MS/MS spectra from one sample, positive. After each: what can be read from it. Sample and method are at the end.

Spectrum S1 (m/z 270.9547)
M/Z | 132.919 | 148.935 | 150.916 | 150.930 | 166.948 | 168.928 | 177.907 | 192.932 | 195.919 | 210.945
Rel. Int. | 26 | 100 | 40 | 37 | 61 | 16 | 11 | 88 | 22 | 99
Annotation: Likely inorganic or metal-containing ion. Confidence 0.80. tR 9.8 min.

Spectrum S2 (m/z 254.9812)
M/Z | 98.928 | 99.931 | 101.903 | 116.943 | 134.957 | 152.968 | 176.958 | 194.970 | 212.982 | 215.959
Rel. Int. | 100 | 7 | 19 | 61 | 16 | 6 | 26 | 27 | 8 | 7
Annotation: Likely inorganic or metal-containing ion. Confidence 0.80. tR 4.2 min.

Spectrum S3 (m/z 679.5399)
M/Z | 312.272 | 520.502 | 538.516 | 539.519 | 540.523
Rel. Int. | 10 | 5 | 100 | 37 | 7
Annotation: The ion is C36H76N2O7P+. A better scan would help confirm this. tR 9.3 min.

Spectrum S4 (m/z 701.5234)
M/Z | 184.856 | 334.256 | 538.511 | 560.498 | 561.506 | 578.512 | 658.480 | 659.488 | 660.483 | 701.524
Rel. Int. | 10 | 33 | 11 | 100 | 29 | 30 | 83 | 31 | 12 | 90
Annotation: A weak lead: PE-Cer 34:0;O3, C36H75N2O7P, [M+Na]+. Confidence 0.57. tR 7.2 min.
Fragment ions: 560.498: C34H67NNaO3+ (C2H8NO4P lost); 578.512: C34H69NNaO4+ (C2H6NO3P lost); 658.480: C34H70NNaO7P+ (C2H5N lost); 701.524: C36H75N2NaO7P+ (precursor)

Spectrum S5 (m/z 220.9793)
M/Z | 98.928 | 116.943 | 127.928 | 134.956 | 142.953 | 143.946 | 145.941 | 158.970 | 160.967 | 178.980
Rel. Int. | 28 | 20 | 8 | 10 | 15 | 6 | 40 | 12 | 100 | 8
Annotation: Likely inorganic or metal-containing ion. Confidence 0.80. tR 9.9 min.

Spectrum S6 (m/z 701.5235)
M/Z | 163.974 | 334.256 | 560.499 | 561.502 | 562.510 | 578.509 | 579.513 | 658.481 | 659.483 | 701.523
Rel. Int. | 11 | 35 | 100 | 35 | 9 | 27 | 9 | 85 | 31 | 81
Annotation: A weak lead: PE-Cer 34:0;O3, C36H75N2O7P, [M+Na]+. Confidence 0.58. tR 9.2 min.
Fragment ions: 163.974: C3H3NO5P+; 560.499: C34H67NNaO3+ (C2H8NO4P lost); 578.509: C34H69NNaO4+ (C2H6NO3P lost); 658.481: C34H70NNaO7P+ (C2H5N lost); 701.523: C36H75N2NaO7P+ (precursor)

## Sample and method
Source: Bacteroides thetaiotaomicron
Instrument: impact HD
Strain: VPI-5482
Time: 48 h
Setting: anaerobic
Treatment: coffee extract
Extract: 50% methanol-water
Medium: diluted BHI
Data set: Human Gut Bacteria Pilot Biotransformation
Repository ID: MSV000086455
